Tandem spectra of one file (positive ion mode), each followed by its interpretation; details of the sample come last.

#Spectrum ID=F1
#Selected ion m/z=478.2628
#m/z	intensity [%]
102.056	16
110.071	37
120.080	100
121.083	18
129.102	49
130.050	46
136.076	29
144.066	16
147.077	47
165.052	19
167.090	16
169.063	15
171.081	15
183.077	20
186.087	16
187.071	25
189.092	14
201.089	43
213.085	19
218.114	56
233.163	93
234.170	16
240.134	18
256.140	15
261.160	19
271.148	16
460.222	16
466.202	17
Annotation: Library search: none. Formula: undetermined. By mass alone: 144.066 C6H10NO3+, 130.050 C5H8NO3+. Retention 2.7 min.

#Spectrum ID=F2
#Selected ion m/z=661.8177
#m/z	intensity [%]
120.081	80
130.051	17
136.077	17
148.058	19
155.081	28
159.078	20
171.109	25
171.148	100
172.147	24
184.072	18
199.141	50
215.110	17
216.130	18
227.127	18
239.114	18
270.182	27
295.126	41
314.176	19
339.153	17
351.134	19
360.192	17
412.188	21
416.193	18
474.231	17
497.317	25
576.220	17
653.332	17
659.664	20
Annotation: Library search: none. Formula: undetermined. By mass alone: 130.051 C5H8NO3+. Retention 2.7 min.

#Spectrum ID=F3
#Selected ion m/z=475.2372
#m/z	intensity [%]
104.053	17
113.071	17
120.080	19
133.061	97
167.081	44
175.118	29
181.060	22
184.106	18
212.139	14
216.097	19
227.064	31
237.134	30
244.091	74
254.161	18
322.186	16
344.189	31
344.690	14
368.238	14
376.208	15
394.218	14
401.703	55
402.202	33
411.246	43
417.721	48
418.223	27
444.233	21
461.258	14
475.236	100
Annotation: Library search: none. Formula: undetermined. By mass alone: 113.071 C5H9N2O+. Retention 2.7 min.

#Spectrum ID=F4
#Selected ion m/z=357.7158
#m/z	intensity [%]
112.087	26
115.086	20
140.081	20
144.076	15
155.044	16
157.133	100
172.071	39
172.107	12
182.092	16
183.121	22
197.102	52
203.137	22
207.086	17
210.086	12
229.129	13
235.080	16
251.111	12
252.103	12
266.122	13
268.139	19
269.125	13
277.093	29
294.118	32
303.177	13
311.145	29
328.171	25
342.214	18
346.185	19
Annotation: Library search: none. Formula: undetermined. By mass alone: 155.044 C6H7N2O3+, 144.076 C5H10N3O2+, 140.081 C6H10N3O+, 115.086 C5H11N2O+. Retention 2.7 min.

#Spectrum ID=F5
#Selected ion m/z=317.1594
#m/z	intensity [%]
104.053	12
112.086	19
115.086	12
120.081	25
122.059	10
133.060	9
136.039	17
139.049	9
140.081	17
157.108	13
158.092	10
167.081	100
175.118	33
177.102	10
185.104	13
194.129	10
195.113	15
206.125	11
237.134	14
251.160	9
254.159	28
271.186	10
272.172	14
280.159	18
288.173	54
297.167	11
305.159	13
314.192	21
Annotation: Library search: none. Formula: undetermined. By mass alone: 158.092 C6H12N3O2+, 157.108 C6H13N4O+, 139.049 C6H7N2O2+, 115.086 C5H11N2O+, 112.086 C5H10N3+. Retention 2.7 min.

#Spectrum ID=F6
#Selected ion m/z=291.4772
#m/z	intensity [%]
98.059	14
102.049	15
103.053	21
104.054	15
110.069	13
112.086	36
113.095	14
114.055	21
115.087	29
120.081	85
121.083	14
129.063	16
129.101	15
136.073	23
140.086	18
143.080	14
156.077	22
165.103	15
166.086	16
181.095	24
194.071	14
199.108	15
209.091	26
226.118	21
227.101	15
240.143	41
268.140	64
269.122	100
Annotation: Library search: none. Formula: undetermined. Retention 2.8 min.

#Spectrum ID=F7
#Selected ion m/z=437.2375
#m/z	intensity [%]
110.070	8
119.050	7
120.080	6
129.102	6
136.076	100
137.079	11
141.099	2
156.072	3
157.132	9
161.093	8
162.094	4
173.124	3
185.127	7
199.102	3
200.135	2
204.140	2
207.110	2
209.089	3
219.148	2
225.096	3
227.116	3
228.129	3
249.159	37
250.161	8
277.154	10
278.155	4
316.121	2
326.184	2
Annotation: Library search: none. Formula: undetermined. Retention 2.8 min.

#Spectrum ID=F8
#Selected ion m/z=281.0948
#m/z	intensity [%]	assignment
103.055	11
104.058	4
105.069	5	C8H9+
107.046	3
120.081	100
121.083	9
129.101	4
130.063	8
130.086	7	C6H12NO2+
131.047	5
132.080	36	C9H10N+
133.082	6
136.075	3
149.058	6
150.090	5	C9H12NO+
156.101	3
157.095	3
166.085	34	C9H12NO2+
167.088	5
178.085	11	C10H12NO2+
190.067	7
194.135	3
206.061	4
218.067	4
220.156	3
229.090	3
235.089	6	C12H15N2OS+ loss of CH2O2
258.121	3
Annotation: Tentatively 3-phenyl-2-(1,3-thiazolidine-4-carbonylamino)propanoic acid, O=C(O)C(Cc1ccccc1)NC(=O)C1CSCN1 or a related isomer (C13H16N2O3S, [M+H]+). Confidence 0.67. Retention 2.8 min.
Candidates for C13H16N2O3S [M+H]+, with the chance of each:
- 3-phenyl-2-(1,3-thiazolidine-4-carbonylamino)propanoic acid, O=C(O)C(Cc1ccccc1)NC(=O)C1CSCN1 67%
- other 33%

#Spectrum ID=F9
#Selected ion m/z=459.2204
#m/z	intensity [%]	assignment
110.071	10	C5H8N3+
120.079	8
129.101	15
130.049	5	C5H8NO3+
136.075	7
137.080	4
145.058	4	C3H10N2NaO3+
147.075	4
157.096	5	C7H13N2O2+
159.084	5
186.118	5
197.128	4	C10H17N2O2+
199.180	15	C11H23N2O+
201.122	6	C9H17N2O3+
213.166	5
227.173	8	C10H24N2NaO2+
232.126	5	C7H19N3NaO4+
235.117	5
237.085	6	C9H14N2NaO4+
245.075	6
253.133	5	C16H17N2O+
296.159	7
309.119	7
313.193	5
351.200	4
352.169	17	C14H25N4NaO5+•
353.176	4
459.219	100	C21H32N4NaO6+ (precursor)
Annotation: C21H32N4NaO6+; most likely C21H32N4O6 as [M+Na]+. No structure assigned. This ion alone may not settle the call. Confidence 0.88. Retention 2.8 min.

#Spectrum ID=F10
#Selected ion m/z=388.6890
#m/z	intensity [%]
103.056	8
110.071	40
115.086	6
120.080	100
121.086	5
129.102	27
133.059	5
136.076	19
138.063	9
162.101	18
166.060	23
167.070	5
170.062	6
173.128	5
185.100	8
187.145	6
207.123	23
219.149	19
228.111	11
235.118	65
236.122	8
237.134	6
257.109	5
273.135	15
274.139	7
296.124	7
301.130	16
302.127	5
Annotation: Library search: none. Formula: undetermined. By mass alone: 136.076 C8H10NO+, 115.086 C5H11N2O+. Often a marker: 136.076 (tyrosine immonium); isomers are possible. Retention 2.9 min.

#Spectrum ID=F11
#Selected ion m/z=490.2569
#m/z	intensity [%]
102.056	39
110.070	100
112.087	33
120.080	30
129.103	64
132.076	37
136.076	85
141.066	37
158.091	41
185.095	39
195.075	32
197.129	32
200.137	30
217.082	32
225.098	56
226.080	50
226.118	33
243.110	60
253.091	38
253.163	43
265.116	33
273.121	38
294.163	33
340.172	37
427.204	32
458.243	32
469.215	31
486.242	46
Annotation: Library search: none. Formula: undetermined. By mass alone: 158.091 C6H12N3O2+. Retention 2.9 min.

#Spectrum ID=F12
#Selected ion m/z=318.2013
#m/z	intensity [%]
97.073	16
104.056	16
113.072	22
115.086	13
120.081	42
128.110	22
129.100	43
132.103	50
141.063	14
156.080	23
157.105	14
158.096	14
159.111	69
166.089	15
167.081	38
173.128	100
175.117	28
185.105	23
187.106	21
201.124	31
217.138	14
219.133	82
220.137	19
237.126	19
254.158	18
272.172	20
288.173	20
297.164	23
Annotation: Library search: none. Formula: undetermined. By mass alone: 158.096 C11H12N+, 156.080 C11H10N+, 132.103 C6H14NO2+, 115.086 C5H11N2O+. Retention 2.9 min.

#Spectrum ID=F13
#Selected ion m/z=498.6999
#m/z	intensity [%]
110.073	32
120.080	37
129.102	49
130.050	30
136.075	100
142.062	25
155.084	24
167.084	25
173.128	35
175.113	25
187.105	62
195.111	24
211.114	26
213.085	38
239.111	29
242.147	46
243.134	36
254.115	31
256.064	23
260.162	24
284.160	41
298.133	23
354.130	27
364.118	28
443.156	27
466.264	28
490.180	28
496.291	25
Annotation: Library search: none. Formula: undetermined. By mass alone: 130.050 C5H8NO3+. Retention 2.9 min.

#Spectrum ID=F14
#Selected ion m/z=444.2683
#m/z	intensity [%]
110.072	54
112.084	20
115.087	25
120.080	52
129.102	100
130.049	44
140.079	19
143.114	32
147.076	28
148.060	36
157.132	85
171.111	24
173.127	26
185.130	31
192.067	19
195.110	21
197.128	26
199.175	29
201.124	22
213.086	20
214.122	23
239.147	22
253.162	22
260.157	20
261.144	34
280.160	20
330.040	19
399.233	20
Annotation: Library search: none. Formula: undetermined. By mass alone: 115.087 C5H11N2O+. Retention 2.9 min.

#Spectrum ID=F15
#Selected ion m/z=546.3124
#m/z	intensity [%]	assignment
110.071	9	C5H8N3+
129.101	13
130.050	7	C5H8NO3+
136.075	10	C8H10NO+
148.060	16	C5H10NO4+
149.064	5
156.078	5
159.113	68	C7H15N2O2+
160.114	10
185.165	37	C10H21N2O+
187.107	100	C8H15N2O3+
187.138	6
188.110	9
213.159	32	C11H21N2O2+
214.162	6
215.105	8	C14H15O2+
240.136	7
242.122	6
247.129	50	C10H19N2O5+
248.130	11	C17H16N2+•
270.147	5
282.184	7	C19H24NO+
300.190	72	C14H26N3O4+
301.194	12
310.175	5	C15H24N3O4+
312.167	14
360.209	9	C11H30N5O8+
457.253	10	C22H37N2O8+ loss of C2H7N3O
Annotation: Tentative composition C24H44N5O9+. Confidence 0.54. Retention 2.9 min.
Candidates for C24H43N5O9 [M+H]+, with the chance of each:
- CCC(C)C(NC(=O)C(N)CCCCNCC(=O)O)C(=O)NC(CC(=O)O)C(=O)NC(CC(C)C)C(=O)O (in silico) 9%
- CCC(C)C(NC(=O)C(CC(C)C)NC(=O)C(CC(=O)O)NC(=O)C(NC(=O)C(N)CO)C(C)C)C(=O)O 4%
- other 87%

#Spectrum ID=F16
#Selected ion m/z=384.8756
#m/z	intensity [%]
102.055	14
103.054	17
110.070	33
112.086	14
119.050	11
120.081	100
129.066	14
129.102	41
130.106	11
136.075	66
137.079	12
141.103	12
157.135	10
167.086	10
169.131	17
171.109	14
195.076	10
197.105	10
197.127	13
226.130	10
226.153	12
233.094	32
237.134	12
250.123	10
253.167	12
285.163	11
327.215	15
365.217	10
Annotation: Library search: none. Formula: undetermined. By mass alone: 141.103 C7H13N2O+, 112.086 C5H10N3+, 103.054 C8H7+, 102.055 C4H8NO2+. Retention 2.9 min.

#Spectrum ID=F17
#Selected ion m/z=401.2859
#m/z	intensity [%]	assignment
110.071	14	C5H8N3+
112.086	14	C5H10N3+
113.070	8	C5H9N2O+
115.088	8
120.081	10
129.101	20
130.046	6
136.075	13	C8H10NO+
141.104	8
156.115	7
175.117	37
183.148	6
185.102	5	C7H13N4O2+
194.114	6	C6H16N3O4+
197.105	7
199.179	6	C11H23N2O+
211.146	8
219.072	5
225.172	7	C11H21N4O+
229.151	12
253.165	22	C12H21N4O2+
254.167	10
270.192	6	C12H24N5O2+
271.176	37	C12H23N4O3+
272.177	11
288.202	100	C12H26N5O3+
289.203	16
401.285	54	C18H37N6O4+ (precursor)
Annotation: [M+H]+ of C18H36N6O4; probably leucylisoleucylarginine, CCC(C)C(NC(=O)C(N)CC(C)C)C(=O)NC(CCCN=C(N)N)C(=O)O or a near isomer. Confidence 0.70. Retention 3.0 min.

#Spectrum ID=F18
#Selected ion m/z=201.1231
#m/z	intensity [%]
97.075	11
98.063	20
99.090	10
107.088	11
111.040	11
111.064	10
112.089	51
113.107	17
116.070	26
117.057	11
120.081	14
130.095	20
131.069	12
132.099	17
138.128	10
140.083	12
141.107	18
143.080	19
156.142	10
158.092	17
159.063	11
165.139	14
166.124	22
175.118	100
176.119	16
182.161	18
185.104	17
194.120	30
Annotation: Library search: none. Formula: undetermined. By mass alone: 158.092 C6H12N3O2+, 138.128 C9H16N+, 116.070 C5H10NO2+, 113.107 C6H13N2+, 97.075 C5H9N2+. Retention 3.0 min.

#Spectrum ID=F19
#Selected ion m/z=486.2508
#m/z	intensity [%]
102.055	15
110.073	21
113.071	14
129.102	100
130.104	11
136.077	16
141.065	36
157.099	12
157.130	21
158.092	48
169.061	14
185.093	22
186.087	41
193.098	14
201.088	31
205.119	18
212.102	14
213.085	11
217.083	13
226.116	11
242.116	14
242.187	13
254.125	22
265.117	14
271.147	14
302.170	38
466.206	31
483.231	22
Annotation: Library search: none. Formula: undetermined. By mass alone: 141.065 C6H9N2O2+, 113.071 C5H9N2O+, 102.055 C4H8NO2+. Retention 3.0 min.

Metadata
Organism or sample type: Mus musculus
MS platform: maXis
Preparation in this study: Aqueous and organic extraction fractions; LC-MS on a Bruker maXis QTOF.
Sample metadata: extract: aqueous
Dataset: Mouse dataset
Tags: Mouse
